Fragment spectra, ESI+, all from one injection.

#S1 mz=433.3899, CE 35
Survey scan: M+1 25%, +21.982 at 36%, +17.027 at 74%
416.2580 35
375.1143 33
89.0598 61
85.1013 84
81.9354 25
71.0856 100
Best ion formula, uncertain: C25H53O5+. This scan alone may not settle the call. RT 3.9 min.
Candidates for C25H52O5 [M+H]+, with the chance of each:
- 0.11 2-[2-[2-(2-heptadecoxyethoxy)ethoxy]ethoxy]ethanol, CCCCCCCCCCCCCCCCCOCCOCCOCCOCCO
- 0.04 1-[2-[2-[2-(2-pentoxyethoxy)ethoxy]ethoxy]ethoxy]dodecane, CCCCCCCCCCCCOCCOCCOCCOCCOCCCCC
- 0.85 not listed
Assigned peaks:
- 85.1013 C6H13+
- 71.0856 C5H11+

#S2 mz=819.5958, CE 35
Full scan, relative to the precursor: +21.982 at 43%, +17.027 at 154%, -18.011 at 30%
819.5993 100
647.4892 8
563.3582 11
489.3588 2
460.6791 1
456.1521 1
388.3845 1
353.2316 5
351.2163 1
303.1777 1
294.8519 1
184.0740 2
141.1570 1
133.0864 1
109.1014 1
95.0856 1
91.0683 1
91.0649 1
Low-mass fragments fit 133.0864 C6H13O3+, 109.1014 C8H13+, 95.0856 C7H11+. No confident formula. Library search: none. RT 3.9 min.

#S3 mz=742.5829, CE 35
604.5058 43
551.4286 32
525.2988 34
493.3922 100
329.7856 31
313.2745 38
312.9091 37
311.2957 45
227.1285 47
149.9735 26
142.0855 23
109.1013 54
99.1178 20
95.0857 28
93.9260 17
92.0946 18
Low-mass fragments fit 109.1013 C8H13+, 95.0857 C7H11+. No confident formula. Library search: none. RT 3.9 min.

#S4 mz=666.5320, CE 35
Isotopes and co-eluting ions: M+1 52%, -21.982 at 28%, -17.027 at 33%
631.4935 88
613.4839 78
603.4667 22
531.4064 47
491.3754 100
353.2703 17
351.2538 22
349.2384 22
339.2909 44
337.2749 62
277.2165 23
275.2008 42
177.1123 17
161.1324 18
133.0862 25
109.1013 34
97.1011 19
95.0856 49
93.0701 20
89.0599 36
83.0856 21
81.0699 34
Best ion formula, uncertain: C39H72NO7+. RT 3.9 min.
Candidates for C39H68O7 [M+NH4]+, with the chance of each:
- 0.12 Uvaricin, CCCCCCCCCCC(OC(C)=O)C1CCC(C2CCC(C(O)CCCCCCCCCCCCC3=CC(C)OC3=O)O2)O1
- 0.88 not listed
Assigned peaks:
- 631.4935 C39H67O6+ (H2O + NH3 lost)
- 613.4839 C39H65O5+ (2 H2O + NH3 lost)
- 491.3754 C30H51O5+
- 353.2703 C21H37O4+
- 351.2538 C21H35O4+
- 349.2384 C21H33O4+
- 339.2909 C21H39O3+
- 337.2749 C21H37O3+
- 277.2165 C18H29O2+
- 275.2008 C18H27O2+
- 161.1324 C12H17+
- 109.1013 C8H13+
- 97.1011 C7H13+
- 95.0856 C7H11+
- 93.0701 C7H9+
- 83.0856 C6H11+
- 81.0699 C6H9+

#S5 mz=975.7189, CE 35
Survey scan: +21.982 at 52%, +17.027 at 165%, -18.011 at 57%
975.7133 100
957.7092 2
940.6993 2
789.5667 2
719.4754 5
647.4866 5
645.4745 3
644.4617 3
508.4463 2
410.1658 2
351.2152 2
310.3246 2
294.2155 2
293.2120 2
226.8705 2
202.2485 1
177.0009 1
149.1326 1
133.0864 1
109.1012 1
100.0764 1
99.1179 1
Precursor loses H2O to 957.7092. Low-mass fragments fit 149.1326 C11H17+, 133.0864 C6H13O3+, 109.1012 C8H13+, 100.0764 C5H10NO+. No confident formula. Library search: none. RT 4.0 min.

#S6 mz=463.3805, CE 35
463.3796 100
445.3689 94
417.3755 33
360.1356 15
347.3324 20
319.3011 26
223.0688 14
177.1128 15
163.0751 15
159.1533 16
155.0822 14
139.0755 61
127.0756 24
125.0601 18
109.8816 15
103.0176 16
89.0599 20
Best ion formula, uncertain: C29H51O4+. RT 4.0 min.
Candidates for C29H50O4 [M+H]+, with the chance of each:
- 0.23 Alpha-Tocospiro A, CC(=O)C1(O)C(C)=C(C)C(=O)C12CCC(C)(CCCC(C)CCCC(C)CCCC(C)C)O2
- 0.07 CC(=O)C12OC(C)(CCCC(C)CCCC(C)CCCC(C)C)CCC1(O)C(=O)C(C)=C2C
- 0.05 CC1=C(C)C(=O)C2(C)OC(C)(CCCC(C)CCCC(C)CCCC(C)C)CCC2(O)C1=O
- 0.05 CC1=C(C)C(=O)C2(CCC(C)(O)CCCC(C)CCCC(C)CCCC(C)C)OC2(C)C1=O
- 0.05 CC1=C(C)C(=O)C2(CCC(C)(CCCC(C)CCCC(C)CCCC(C)C)O2)C(C)(O)C1=O
- 0.55 not listed
Assigned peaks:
- 463.3796 C29H51O4+ (precursor)
- 445.3689 C29H49O3+ (H2O lost)
- 347.3324 C24H43O+
- 319.3011 C22H39O+
- 163.0751 C10H11O2+
- 139.0755 C8H11O2+
- 127.0756 C7H11O2+
- 125.0601 C7H9O2+

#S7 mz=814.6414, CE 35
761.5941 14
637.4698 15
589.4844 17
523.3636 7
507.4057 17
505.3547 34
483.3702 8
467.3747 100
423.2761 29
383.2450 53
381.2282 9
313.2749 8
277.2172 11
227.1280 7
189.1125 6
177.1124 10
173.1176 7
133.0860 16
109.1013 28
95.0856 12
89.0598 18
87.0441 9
Low-mass fragments fit 173.1176 C9H17O3+, 133.0860 C6H13O3+, 109.1013 C8H13+, 95.0856 C7H11+, 89.0598 C4H9O2+, 87.0441 C4H7O2+. No confident formula. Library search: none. The spectrum may be mixed. RT 4.0 min.

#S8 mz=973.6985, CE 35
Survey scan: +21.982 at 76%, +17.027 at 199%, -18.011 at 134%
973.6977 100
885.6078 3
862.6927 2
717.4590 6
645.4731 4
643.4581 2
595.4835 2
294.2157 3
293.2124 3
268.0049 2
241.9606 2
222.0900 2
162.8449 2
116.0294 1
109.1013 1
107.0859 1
Low-mass fragments fit 109.1013 C8H13+, 107.0859 C8H11+. No confident formula. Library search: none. RT 4.0 min.

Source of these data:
Source: Homo sapiens
Acquired on: Obitrap ID-X Tribrid
This injection: method: reversed-phase C18, positive ESI, lipidomics; time: 2-10 days (fresh, pre-placement); clinical group: deceased body donor; material: tibial bone; decomposition stage: Fresh
Study: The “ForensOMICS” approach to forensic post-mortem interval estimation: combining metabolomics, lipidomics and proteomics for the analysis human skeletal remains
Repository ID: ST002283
